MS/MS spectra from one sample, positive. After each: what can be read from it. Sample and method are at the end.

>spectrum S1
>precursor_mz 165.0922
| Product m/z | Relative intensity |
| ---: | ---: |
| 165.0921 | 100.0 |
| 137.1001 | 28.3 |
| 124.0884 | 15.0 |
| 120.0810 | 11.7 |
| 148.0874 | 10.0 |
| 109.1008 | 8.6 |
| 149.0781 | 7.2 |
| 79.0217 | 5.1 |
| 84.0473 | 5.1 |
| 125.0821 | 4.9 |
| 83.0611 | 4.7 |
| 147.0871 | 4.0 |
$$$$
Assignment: Low-mass fragments fit 109.1008 C8H13+. Eluted at 664 s.

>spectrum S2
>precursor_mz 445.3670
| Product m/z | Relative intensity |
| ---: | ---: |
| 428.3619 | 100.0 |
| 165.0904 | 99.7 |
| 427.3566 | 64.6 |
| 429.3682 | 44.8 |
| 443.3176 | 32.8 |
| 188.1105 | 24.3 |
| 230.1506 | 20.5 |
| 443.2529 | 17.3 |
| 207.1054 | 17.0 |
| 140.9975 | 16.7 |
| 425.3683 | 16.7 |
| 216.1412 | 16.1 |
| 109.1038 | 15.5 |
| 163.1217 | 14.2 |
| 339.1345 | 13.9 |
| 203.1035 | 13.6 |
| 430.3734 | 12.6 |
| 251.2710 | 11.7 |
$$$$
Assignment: Ion formula probably C29H49O3+. A better scan would help confirm this. Eluted at 665 s.

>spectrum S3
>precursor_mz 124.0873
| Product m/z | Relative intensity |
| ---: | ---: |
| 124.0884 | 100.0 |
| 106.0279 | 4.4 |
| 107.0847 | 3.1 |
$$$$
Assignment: Ion formula probably C6H10N3+. Eluted at 666 s.

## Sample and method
Species: Mus musculus
MS platform: maXis
Method: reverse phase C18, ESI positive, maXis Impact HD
Health: FVB none
Treatment: normal chow diet
Extract: ethanol-water (9:1)
Time: 5 months
Strain: FVB
Material: feces
Antibiotics: none
Title: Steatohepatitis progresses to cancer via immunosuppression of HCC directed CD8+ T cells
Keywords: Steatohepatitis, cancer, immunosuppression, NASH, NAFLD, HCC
